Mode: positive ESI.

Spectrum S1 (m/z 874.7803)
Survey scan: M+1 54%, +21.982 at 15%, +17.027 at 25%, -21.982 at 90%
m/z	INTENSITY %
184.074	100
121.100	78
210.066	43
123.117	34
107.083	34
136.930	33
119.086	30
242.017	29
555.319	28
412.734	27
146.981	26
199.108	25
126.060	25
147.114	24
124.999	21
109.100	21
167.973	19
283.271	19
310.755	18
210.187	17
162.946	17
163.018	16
By mass alone: 121.100 C9H13+, 109.100 C8H13+. No confident formula. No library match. Retention 781 s. CE 68.

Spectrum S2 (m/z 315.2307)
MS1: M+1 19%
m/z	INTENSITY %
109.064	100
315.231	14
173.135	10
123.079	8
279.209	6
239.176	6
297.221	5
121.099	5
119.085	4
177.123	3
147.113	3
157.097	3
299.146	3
Best ion formula, uncertain: C21H31O2+. This scan alone may not settle the call. (p = 0.75). Retention 777 s. CE 23.
Assigned peaks: 109.064: C7H9O+; 123.079: C8H11O+; 279.209: C21H27+ (2 H2O lost); 297.221: C21H29O+ (H2O lost); 315.231: precursor

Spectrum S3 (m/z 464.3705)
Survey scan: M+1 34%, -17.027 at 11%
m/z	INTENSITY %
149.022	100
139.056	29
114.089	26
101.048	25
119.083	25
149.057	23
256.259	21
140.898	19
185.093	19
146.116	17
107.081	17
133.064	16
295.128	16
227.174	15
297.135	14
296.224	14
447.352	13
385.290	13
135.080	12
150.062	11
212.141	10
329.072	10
Best ion formula, uncertain: C28H50NO4+. Retention 784 s. CE 35.

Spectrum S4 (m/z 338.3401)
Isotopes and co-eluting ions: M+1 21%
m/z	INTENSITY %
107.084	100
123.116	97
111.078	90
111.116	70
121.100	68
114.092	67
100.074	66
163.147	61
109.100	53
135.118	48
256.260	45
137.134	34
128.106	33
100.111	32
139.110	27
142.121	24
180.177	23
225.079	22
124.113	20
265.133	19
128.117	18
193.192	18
Tentatively the lipid FA 22:1 amide (C22H43NO, [M+H]+). (p = 0.56). Retention 787 s. CE 24.6.
Assigned peaks: 100.074: C5H10NO+; 100.111: C6H14N+; 107.084: C8H11+; 109.100: C8H13+; 111.116: C8H15+; 121.100: C9H13+; 123.116: C9H15+; 128.106: C7H14NO+; 142.121: C8H16NO+; 163.147: C12H19+

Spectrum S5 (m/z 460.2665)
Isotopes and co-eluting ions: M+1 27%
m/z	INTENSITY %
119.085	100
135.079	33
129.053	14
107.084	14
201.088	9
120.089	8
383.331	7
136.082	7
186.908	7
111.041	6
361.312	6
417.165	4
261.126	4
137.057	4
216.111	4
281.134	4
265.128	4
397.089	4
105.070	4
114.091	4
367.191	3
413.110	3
Composition C26H38NO6+; not identified further. This scan alone may not settle the call. (p = 0.93). Retention 781 s. CE 34.
Assigned peaks: 107.084: C8H11+; 119.085: C9H11+; 129.053: C6H9O3+; 135.079: C9H11O+

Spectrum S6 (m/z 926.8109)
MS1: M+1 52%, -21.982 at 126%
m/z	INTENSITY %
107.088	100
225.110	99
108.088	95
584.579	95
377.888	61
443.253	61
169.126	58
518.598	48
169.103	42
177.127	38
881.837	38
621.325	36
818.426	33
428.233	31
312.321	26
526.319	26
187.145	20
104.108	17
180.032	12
Best ion formula, uncertain: C59H108NO6+. Much of the strong signal is not assigned to this ion. Retention 783 s. CE 72.

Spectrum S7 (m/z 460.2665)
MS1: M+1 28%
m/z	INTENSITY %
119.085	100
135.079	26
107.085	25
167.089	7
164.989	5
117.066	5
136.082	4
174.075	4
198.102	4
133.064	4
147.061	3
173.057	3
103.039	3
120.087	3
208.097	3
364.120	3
Best ion formula, uncertain: C26H38NO6+. (p = 0.72). Retention 792 s. CE 34.
Assigned peaks: 107.085: C8H11+; 119.085: C9H11+; 135.079: C9H11O+; 167.089: C6H15O5+; 174.075: C7H12NO4+

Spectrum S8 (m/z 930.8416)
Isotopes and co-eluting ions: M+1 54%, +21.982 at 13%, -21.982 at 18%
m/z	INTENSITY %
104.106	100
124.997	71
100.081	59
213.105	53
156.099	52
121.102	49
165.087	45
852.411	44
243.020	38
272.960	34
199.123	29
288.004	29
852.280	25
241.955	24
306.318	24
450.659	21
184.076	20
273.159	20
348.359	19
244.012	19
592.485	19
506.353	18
Best ion formula, uncertain: C59H112NO6+. Much of the strong signal is not assigned to this ion. Retention 796 s. CE 72.

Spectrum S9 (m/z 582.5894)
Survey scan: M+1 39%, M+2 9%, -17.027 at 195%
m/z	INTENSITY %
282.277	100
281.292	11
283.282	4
Best ion formula, uncertain: C36H76N3O2+. (p = 0.51). Retention 791 s. CE 44.
Chance of each structure for C36H72N2O2 [M+NH4]+: N-[2-(hexadecanoylamino)ethyl]octadecanamide, CCCCCCCCCCCCCCCCCC(=O)NCCNC(=O)CCCCCCCCCCCCCCC: 0.43; none of these: 0.57
Assigned peaks: 282.277: C18H36NO+

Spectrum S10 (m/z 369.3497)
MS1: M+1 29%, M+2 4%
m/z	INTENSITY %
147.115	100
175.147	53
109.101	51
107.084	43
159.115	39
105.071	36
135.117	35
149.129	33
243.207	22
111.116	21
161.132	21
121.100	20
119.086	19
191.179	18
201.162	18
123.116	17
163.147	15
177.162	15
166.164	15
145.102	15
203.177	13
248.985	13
Best ion formula, uncertain: C27H45+. (p = 0.74). Retention 766 s. CE 27.
Assigned peaks: 107.084: C8H11+; 109.101: C8H13+; 111.116: C8H15+; 119.086: C9H11+; 121.100: C9H13+; 123.116: C9H15+; 135.117: C10H15+; 147.115: C11H15+; 161.132: C12H17+; 163.147: C12H19+; 175.147: C13H19+; 177.162: C13H21+; 191.179: C14H23+; 201.162: C15H21+

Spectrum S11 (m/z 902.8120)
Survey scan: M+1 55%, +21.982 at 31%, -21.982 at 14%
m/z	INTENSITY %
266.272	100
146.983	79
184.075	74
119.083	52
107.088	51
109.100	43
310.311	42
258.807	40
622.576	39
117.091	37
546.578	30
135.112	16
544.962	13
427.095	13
By mass alone: 135.112 C5H15N2O2+, 109.100 C8H13+. No confident formula. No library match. Retention 787 s. CE 70.

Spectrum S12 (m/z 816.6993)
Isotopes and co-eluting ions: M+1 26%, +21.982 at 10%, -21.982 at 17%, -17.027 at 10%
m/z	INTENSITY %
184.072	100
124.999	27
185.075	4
Probably SM 42:1;O2, C47H95N2O6P, as [M+H]+. The selected precursor is its M+1 isotope peak. (p = 0.89). Retention 781 s. CE 63.

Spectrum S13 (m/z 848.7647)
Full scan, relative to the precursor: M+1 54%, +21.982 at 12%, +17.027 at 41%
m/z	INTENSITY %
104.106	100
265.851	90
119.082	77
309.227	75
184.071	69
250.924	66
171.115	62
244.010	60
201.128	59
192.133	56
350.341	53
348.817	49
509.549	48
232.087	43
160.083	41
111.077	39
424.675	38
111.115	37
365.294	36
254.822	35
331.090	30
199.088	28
By mass alone: 171.115 C13H15+, 104.106 C5H14NO+. Often a marker: 104.106 (choline); isomers are possible. No confident formula. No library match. Retention 796 s. CE 65.

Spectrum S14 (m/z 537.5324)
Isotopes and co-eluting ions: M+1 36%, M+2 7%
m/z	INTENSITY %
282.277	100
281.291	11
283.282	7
[M+H]+ of C34H68N2O2; a weak lead is N-[2-(hexadecanoylamino)ethyl]hexadecanamide, CCCCCCCCCCCCCCCC(=O)NCCNC(=O)CCCCCCCCCCCCCCC or something close to it. (p = 0.66). Retention 776 s. CE 41.
Chance of each structure for C34H68N2O2 [M+H]+: N-[2-(hexadecanoylamino)ethyl]hexadecanamide, CCCCCCCCCCCCCCCC(=O)NCCNC(=O)CCCCCCCCCCCCCCC: 0.66; none of these: 0.34
Assigned peaks: 282.277: C18H36NO+

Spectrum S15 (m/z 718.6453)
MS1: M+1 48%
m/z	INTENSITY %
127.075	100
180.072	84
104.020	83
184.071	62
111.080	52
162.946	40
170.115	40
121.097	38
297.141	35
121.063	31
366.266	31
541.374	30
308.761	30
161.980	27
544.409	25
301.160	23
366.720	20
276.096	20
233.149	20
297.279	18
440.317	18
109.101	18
By mass alone: 127.075 C7H11O2+, 111.080 C7H11O+, 109.101 C8H13+. No confident formula. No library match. Retention 785 s. CE 55.

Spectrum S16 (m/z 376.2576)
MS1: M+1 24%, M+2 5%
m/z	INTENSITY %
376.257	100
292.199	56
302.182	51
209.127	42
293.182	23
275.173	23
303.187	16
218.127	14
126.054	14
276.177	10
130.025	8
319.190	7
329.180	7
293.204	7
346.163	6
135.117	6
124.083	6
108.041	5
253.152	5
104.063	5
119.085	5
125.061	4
[M+H]+ of C21H33N3O3; best candidate, uncertain: CC(C)(C)C(=O)Nc1cc(NC(=O)C(C)(C)C)cc(NC(=O)C(C)(C)C)c1. This scan alone may not settle the call. (p = 0.65). Retention 766 s. CE 28.
Chance of each structure for C21H33N3O3 [M+H]+: CC(C)(C)C(=O)Nc1cc(NC(=O)C(C)(C)C)cc(NC(=O)C(C)(C)C)c1: 0.65; none of these: 0.35
Assigned peaks: 119.085: C9H11+; 126.054: C6H8NO2+; 135.117: C10H15+; 209.127: C11H17N2O2+; 218.127: C12H16N3O+; 253.152: C13H21N2O3+; 275.173: C16H23N2O2+; 292.199: C16H26N3O2+ (C5H8O lost); 376.257: precursor

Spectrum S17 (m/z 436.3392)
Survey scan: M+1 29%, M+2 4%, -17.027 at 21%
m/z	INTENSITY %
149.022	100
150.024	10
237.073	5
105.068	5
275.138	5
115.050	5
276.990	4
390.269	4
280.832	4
Best ion formula, uncertain: C26H46NO4+. (p = 0.64). Retention 777 s. CE 32.
Assigned peaks: 149.022: C8H5O3+

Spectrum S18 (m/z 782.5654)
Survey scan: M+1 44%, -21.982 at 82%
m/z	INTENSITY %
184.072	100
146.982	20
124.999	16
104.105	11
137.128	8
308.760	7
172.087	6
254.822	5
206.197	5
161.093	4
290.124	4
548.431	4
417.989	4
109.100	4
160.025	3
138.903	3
Ion C44H81NO8P+, likely [M+H]+ of C44H80NO8P; structure open. This scan alone may not settle the call. (p = 0.93). Retention 784 s. CE 60.
Assigned peaks: 124.999: C2H6O4P+; 184.072: C5H15NO4P+

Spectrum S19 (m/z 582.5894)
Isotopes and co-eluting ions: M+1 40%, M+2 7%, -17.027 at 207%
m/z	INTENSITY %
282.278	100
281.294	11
Best ion formula, uncertain: C36H76N3O2+. (p = 0.51). Retention 780 s. CE 44.
Chance of each structure for C36H72N2O2 [M+NH4]+: N-[2-(hexadecanoylamino)ethyl]octadecanamide, CCCCCCCCCCCCCCCCCC(=O)NCCNC(=O)CCCCCCCCCCCCCCC: 0.43; none of these: 0.57
Assigned peaks: 281.294: C18H37N2+; 282.278: C18H36NO+

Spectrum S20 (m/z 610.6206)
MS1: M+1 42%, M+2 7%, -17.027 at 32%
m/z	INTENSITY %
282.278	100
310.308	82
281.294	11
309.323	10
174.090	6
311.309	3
Candidate ion formulas, none certain: C38H80N3O2+ (54% of fragment height). If C38H80N3O2+: fragments: 310.308 C20H40NO+, 282.278 C18H36NO+, 281.294 C18H37N2+. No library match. Retention 780 s. CE 46.

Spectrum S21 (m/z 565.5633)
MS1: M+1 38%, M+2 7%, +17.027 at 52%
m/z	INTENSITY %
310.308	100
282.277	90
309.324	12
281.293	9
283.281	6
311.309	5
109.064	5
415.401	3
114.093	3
Likely N-[2-(hexadecanoylamino)ethyl]octadecanamide, CCCCCCCCCCCCCCCCCC(=O)NCCNC(=O)CCCCCCCCCCCCCCC or a close isomer (C36H72N2O2, [M+H]+). (p = 0.72). Retention 787 s. CE 43.
Chance of each structure for C36H72N2O2 [M+H]+: N-[2-(hexadecanoylamino)ethyl]octadecanamide, CCCCCCCCCCCCCCCCCC(=O)NCCNC(=O)CCCCCCCCCCCCCCC: 0.72; none of these: 0.28
Assigned peaks: 109.064: C7H9O+; 281.293: C18H37N2+; 282.277: C18H36NO+; 309.324: C20H41N2+; 310.308: C20H40NO+

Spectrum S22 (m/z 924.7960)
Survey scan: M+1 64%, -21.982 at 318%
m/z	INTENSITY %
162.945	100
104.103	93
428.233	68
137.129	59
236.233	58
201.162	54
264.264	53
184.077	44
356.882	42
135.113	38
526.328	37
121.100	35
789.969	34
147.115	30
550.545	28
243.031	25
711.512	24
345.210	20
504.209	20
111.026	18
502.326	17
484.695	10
By mass alone: 147.115 C11H15+, 121.100 C9H13+. No confident formula. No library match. Retention 792 s. CE 72.

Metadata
Sample origin: Homo sapiens
MS platform: Agilent 6550 QTOF
Sample metadata: clinical group: unexplained infertility; method: RPLC positive mode; material: follicular fluid; fertility status: UI; sample source: Follicular fluid
Data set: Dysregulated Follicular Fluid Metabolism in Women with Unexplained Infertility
